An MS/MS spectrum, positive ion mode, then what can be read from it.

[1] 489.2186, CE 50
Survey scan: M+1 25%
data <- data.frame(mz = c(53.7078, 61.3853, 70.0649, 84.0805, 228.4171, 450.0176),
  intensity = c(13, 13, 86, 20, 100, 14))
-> Composition C20H33N4O10+; not identified further. Another ion of the same compound would help confirm this. Much of the strong signal is not assigned to this ion. Retention 623 s.

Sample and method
MS platform: Thermo Orbitrap Exploris 240
Run type: pooled QC
Run details: material: Bacterial cells
Project: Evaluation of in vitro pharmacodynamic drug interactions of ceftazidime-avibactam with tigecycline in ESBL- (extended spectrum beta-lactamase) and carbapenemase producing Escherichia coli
